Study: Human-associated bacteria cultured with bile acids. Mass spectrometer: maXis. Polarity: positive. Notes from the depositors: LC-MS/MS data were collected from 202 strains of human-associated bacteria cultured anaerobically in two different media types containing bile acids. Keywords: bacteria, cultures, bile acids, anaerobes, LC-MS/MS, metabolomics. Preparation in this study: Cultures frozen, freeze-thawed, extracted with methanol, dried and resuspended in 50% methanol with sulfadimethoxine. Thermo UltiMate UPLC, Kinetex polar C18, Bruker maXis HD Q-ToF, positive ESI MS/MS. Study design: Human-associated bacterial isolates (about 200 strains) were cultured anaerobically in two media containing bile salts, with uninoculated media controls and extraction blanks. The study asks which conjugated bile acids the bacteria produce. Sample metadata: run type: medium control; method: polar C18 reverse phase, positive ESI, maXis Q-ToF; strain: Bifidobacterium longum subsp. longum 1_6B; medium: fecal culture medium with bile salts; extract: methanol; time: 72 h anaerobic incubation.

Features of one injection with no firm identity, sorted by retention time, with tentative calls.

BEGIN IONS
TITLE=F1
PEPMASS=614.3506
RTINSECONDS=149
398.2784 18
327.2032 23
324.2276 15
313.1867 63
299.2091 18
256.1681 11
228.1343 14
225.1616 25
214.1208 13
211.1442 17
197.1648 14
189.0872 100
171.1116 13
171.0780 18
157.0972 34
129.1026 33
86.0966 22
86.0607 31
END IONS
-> Ion C27H48N7O9+, likely [M+H]+ of C27H47N7O9; structure open.
Annotated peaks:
86.0607 C4H8NO+
86.0966 C5H12N+
129.1026 C6H13N2O+
157.0972 C7H13N2O2+
197.1648 C11H21N2O+
211.1442 C11H19N2O2+
228.1343 C10H18N3O3+
324.2276 C17H30N3O3+

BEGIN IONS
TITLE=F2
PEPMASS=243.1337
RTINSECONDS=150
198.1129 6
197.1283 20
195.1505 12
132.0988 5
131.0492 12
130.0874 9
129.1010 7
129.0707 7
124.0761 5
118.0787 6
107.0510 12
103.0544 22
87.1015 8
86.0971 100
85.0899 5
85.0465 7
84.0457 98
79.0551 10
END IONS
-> Ion C11H19N2O4+, likely [M+H]+ of C11H18N2O4; structure open. This scan alone may not settle the call.
Annotated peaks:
79.0551 C6H7+ (C5H12N2O4 lost)
86.0971 C5H12N+ (C6H7NO4 lost)
103.0544 C8H7+ (C3H12N2O4 lost)
124.0761 C7H10NO+ (C4H9NO3 lost)
129.0707 C10H9+ (CH10N2O4 lost)
131.0492 C9H7O+ (C2H12N2O3 lost)
197.1283 C10H17N2O2+ (CH2O2 lost)
198.1129 C10H16NO3+ (CH3NO lost)

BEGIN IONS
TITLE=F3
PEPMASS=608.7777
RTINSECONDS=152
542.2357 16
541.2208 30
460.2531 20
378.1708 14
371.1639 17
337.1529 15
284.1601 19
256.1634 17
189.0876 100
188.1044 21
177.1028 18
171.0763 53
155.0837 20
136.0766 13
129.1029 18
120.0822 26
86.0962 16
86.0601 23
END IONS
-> Low-mass fragments fit 171.0763 C7H11N2O3+, 136.0766 C8H10NO+, 129.1029 C6H13N2O+, 86.0962 C5H12N+, 86.0601 C4H8NO+.

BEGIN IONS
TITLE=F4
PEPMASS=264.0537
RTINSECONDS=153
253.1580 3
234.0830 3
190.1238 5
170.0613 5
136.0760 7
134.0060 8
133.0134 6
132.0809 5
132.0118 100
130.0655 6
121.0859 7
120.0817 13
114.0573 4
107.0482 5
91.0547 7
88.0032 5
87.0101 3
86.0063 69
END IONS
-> Ion formula probably C9H14NO6S+.
Annotated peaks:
86.0063 C3H4NS+ (C6H10O6 lost)
88.0032 C2H2NO3+ (C7H12O3S lost)
91.0547 C7H7+ (C2H7NO6S lost)
107.0482 C7H7O+ (C2H7NO5S lost)
120.0817 C8H10N+ (CH4O6S lost)
130.0655 C9H8N+ (H6O6S lost)
132.0118 C4H6NO2S+ (C5H8O4 lost)
132.0809 C9H10N+ (H4O6S lost)
134.0060 C7H4NS+ (C2H10O6 lost)
136.0760 C8H10NO+ (CH4O5S lost)

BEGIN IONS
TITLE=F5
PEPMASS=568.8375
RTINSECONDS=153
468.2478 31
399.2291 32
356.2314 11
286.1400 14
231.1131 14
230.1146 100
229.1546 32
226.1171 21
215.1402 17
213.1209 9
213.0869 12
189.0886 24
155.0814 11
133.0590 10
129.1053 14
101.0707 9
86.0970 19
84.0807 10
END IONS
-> Low-mass fragments fit 101.0707 C4H9N2O+, 86.0970 C5H12N+, 84.0807 C5H10N+.

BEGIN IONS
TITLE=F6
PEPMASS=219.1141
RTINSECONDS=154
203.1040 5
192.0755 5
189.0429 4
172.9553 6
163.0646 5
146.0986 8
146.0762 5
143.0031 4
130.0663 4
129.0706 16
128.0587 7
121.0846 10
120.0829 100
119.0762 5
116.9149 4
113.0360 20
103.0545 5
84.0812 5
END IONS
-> Ion formula C12H15N2O2+; adduct and structure open. This scan alone may not settle the call. Much of the strong signal is not assigned to this ion.

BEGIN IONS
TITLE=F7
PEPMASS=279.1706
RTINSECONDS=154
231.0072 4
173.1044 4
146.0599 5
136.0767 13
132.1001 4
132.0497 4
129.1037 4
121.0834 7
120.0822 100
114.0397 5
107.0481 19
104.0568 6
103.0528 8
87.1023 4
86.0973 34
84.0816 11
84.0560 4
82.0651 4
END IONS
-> Ion formula C15H23N2O3+; adduct and structure open. This scan alone may not settle the call.

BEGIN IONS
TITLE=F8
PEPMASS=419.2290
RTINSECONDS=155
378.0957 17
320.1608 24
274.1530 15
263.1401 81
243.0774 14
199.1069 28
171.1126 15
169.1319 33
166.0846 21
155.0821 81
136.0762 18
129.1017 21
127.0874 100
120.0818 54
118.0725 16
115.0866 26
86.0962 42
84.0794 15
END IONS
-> Ion formula probably C21H31N4O5+.
Annotated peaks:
86.0962 C5H12N+
115.0866 C5H11N2O+
127.0874 C6H11N2O+
129.1017 C6H13N2O+
136.0762 C8H10NO+
155.0821 C7H11N2O2+
166.0846 C7H10N4O+•
171.1126 C8H15N2O2+
199.1069 C9H15N2O3+
243.0774 C13H11N2O3+ (C8H20N2O2 lost)
263.1401 C14H19N2O3+ (C7H12N2O2 lost)
320.1608 C16H22N3O4+ (C5H9NO lost)

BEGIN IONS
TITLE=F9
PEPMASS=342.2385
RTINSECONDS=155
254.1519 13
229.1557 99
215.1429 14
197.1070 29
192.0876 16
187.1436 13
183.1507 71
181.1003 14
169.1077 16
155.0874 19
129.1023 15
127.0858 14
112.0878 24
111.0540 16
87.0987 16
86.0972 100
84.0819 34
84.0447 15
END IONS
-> Ion C17H32N3O4+, likely [M+H]+ of C17H31N3O4; structure open.
Possible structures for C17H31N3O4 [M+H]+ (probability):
diprotin A, CCC(C)C(N)C(=O)N1CCCC1C(=O)NC(C(=O)O)C(C)CC, p=0.08
Leu-Pro-Ile, CCC(C)C(NC(=O)C1CCCN1C(=O)C(N)CC(C)C)C(=O)O, p=0.03
none of these, p=0.89
Annotated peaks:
84.0447 C4H6NO+
86.0972 C5H12N+
112.0878 C5H10N3+
127.0858 C6H11N2O+
129.1023 C6H13N2O+
181.1003 C14H13+ (C3H19N3O4 lost)
187.1436 C9H19N2O2+ (C8H13NO2 lost)
215.1429 C15H19O+ (C2H13N3O3 lost)
229.1557 C11H21N2O3+ (C6H11NO lost)
254.1519 C14H22O4+•

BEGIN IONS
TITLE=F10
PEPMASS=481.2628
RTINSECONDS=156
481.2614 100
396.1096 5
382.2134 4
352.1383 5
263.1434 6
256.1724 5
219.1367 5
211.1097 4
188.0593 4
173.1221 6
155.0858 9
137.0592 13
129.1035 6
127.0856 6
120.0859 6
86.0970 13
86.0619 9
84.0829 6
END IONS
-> Low-mass fragments fit 155.0858 C12H11+, 86.0970 C5H12N+.

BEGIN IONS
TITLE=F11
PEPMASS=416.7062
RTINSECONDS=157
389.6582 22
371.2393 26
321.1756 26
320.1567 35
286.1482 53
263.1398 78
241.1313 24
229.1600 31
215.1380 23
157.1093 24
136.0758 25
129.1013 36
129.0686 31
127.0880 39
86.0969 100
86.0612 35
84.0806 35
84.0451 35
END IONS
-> Low-mass fragments fit 136.0758 C8H10NO+, 86.0969 C5H12N+, 84.0806 C5H10N+, 84.0451 C4H6NO+.

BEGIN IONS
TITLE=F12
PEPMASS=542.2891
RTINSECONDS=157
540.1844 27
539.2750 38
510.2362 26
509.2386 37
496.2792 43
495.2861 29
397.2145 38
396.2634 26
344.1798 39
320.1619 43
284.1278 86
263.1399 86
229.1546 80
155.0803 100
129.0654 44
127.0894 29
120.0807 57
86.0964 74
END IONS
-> Low-mass fragments fit 129.0654 C5H9N2O2+, 120.0807 C8H10N+, 86.0964 C5H12N+.

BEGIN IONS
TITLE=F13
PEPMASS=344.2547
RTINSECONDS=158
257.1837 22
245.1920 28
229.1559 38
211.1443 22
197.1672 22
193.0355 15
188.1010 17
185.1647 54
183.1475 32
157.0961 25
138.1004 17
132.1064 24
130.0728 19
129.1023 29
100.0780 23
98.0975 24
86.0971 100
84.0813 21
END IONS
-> Ion formula probably C17H34N3O4+.

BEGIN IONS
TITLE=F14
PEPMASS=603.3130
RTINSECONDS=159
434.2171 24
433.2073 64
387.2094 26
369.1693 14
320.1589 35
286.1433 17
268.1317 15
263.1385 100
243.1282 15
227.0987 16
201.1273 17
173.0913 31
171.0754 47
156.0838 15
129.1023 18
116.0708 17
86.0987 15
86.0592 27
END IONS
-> Ion C29H43N6O8+, likely [M+H]+ of C29H42N6O8; structure open. Likely class: Carboxylic acids and derivatives. This scan alone may not settle the call.
Annotated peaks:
86.0592 C4H8NO+
116.0708 C5H10NO2+
129.1023 C6H13N2O+
173.0913 C7H13N2O3+
201.1273 C14H17O+
227.0987 C5H15N4O6+
263.1385 C14H19N2O3+
286.1433 C17H20NO3+
369.1693 C22H25O5+
387.2094 C16H29N5O6+•
433.2073 C21H29N4O6+ (C8H14N2O2 lost)
434.2171 C23H32NO7+ (C6H11N5O lost)

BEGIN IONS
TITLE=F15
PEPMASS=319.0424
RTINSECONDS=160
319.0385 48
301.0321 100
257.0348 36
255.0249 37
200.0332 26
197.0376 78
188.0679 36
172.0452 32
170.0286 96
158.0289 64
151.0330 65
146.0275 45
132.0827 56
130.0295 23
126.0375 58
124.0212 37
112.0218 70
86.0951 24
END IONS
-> Ion formula probably C11H15N2O5S2+. This scan alone may not settle the call.
Annotated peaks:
112.0218 C5H6NS+
124.0212 C6H6NS+ (C5H9NO5S lost)
126.0375 C6H8NS+ (C5H7NO5S lost)
146.0275 C5H8NO2S+ (C6H7NO3S lost)
151.0330 C7H7N2S+ (C4H8O5S lost)
197.0376 C8H9N2O2S+ (C3H6O3S lost)
200.0332 C11H6NO3+ (H9NO2S2 lost)
255.0249 C10H11N2O2S2+ (CH2O2 + H2O lost)
257.0348 C10H11NO5S+•
301.0321 C11H13N2O4S2+ (H2O lost)
319.0385 precursor

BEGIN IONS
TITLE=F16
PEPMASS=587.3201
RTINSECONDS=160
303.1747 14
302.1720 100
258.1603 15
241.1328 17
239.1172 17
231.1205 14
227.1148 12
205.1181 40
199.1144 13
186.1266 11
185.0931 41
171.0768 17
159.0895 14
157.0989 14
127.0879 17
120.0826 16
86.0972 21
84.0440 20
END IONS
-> Ion C29H43N6O7+, likely [M+H]+ of C29H42N6O7; structure open. Likely class: Polypeptides. This scan alone may not settle the call.
Annotated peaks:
84.0440 C4H6NO+
86.0972 C5H12N+
171.0768 C7H11N2O3+
185.0931 C8H13N2O3+
186.1266 C13H16N+
205.1181 C8H17N2O4+
227.1148 C9H15N4O3+
231.1205 C7H15N6O3+
239.1172 C15H15N2O+
241.1328 C15H17N2O+
258.1603 C15H20N3O+
302.1720 C13H24N3O5+

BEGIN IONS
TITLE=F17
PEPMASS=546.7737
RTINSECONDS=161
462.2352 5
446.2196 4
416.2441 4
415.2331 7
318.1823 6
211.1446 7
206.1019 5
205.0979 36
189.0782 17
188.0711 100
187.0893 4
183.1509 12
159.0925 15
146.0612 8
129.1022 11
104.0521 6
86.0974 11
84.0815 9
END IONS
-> Low-mass fragments fit 86.0974 C5H12N+, 84.0815 C5H10N+.

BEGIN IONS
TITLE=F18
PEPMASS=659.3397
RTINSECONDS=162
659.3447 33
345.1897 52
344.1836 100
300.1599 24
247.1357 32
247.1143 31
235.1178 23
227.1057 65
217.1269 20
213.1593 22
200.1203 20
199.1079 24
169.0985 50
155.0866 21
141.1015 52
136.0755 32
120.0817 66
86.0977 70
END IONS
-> Ion formula probably C32H47N6O9+.
Annotated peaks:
120.0817 C8H10N+
136.0755 C8H10NO+
141.1015 C7H13N2O+
199.1079 C9H15N2O3+
200.1203 C14H16O+•
213.1593 C11H21N2O2+
227.1057 C15H15O2+
247.1143 C7H15N6O4+
247.1357 C18H17N+•
300.1599 C18H22NO3+
659.3447 precursor

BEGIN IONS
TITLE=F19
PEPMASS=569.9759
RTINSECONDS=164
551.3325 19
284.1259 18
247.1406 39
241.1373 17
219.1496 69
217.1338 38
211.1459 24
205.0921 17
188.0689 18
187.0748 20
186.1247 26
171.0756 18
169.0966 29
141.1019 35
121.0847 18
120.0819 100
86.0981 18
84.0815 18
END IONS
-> Low-mass fragments fit 171.0756 C7H11N2O3+, 84.0815 C5H10N+.

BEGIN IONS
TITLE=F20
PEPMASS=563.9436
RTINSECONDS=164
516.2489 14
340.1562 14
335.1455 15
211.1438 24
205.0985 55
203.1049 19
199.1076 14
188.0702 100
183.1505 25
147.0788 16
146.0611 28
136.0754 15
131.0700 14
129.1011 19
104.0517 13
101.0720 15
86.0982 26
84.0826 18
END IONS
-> No annotation.

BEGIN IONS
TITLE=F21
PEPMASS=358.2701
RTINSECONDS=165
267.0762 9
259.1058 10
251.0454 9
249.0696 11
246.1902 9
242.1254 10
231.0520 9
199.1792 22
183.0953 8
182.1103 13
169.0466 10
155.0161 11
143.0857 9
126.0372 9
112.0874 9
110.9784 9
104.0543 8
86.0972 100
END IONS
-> Ion formula probably C18H36N3O4+.
Possible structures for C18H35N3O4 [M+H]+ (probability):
Leu-leu-leu, CC(C)CC(N)C(=O)NC(CC(C)C)C(=O)NC(CC(C)C)C(=O)O, p=0.15
Ile-Ile-Ile, CCC(C)C(N)C(=O)NC(C(=O)NC(C(=O)O)C(C)CC)C(C)CC, p=0.10
Leu-Ile-Ile, CCC(C)C(NC(=O)C(NC(=O)C(N)CC(C)C)C(C)CC)C(=O)O, p=0.04
Ile-Leu-Leu, CCC(C)C(N)C(=O)NC(CC(C)C)C(=O)NC(CC(C)C)C(=O)O, p=0.03
Ile-Ile-Leu, CCC(C)C(N)C(=O)NC(C(=O)NC(CC(C)C)C(=O)O)C(C)CC, p=0.03
none of these, p=0.65
Annotated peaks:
86.0972 C5H12N+
112.0874 C5H10N3+
143.0857 C11H11+

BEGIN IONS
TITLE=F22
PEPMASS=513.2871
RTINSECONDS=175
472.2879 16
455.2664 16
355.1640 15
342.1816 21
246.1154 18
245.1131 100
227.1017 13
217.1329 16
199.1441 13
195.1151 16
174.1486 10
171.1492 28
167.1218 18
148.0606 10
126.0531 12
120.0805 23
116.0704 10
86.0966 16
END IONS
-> Low-mass fragments fit 120.0805 C8H10N+, 116.0704 C5H10NO2+, 86.0966 C5H12N+.

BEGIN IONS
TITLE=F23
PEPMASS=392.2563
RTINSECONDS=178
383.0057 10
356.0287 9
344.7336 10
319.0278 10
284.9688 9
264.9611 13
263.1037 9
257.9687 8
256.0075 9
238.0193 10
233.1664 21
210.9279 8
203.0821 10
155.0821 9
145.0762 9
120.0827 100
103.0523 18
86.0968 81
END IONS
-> Ion formula C21H34N3O4+; adduct and structure open. This scan alone may not settle the call. Much of the strong signal is not assigned to this ion.

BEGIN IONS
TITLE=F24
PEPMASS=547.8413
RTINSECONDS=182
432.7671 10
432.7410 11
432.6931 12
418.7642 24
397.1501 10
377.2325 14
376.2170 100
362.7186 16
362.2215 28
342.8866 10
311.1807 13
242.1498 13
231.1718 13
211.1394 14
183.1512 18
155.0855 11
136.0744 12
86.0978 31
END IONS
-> Low-mass fragments fit 155.0855 C12H11+.

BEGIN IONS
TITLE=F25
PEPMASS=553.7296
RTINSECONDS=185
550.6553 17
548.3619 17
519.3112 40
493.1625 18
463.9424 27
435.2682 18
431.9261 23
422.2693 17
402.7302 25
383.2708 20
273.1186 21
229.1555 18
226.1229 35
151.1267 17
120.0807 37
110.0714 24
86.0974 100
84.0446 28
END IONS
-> Low-mass fragments fit 120.0807 C8H10N+, 84.0446 C4H6NO+.
